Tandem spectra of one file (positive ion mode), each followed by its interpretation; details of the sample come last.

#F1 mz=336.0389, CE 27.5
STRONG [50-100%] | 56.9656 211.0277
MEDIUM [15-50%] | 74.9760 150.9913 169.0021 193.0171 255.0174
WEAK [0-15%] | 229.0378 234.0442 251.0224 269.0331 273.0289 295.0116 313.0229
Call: Probably not a sample metabolite as such: calcium adduct ion, CaC13H14NO7+. (p = 0.75).

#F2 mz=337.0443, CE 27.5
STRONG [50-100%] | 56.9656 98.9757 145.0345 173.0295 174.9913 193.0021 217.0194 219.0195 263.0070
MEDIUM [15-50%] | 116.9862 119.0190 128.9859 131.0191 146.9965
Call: Losses from the precursor: C6H10O5 to 174.9913. Formula: undetermined. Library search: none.

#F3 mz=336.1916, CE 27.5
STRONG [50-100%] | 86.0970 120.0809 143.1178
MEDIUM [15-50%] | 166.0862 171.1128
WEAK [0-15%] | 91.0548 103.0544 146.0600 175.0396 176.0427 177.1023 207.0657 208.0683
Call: Tentatively Gly-Leu-Phe, CC(C)CC(NC(=O)CN)C(=O)NC(Cc1ccccc1)C(=O)O or a related isomer (C17H25N3O4, [M+H]+). (p = 0.52).
Candidates for C17H25N3O4 [M+H]+, with the chance of each: 22% Gly-Ile-Phe, CCC(C)C(NC(=O)CN)C(=O)NC(Cc1ccccc1)C(=O)O | 19% Gly-Leu-Phe, CC(C)CC(NC(=O)CN)C(=O)NC(Cc1ccccc1)C(=O)O | 59% something else
Annotated peaks: 171.1128 C8H15N2O2+ | 166.0862 C9H12NO2+ | 143.1178 C7H15N2O+ | 120.0809 C8H10N+ | 86.0970 C5H12N+

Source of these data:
Study organism: Opuntia dillenii
Mass spectrometer: Q Exactive
Dataset: Reference metabolome of Opuntia dillenii, several tissues, redundant spectra removed
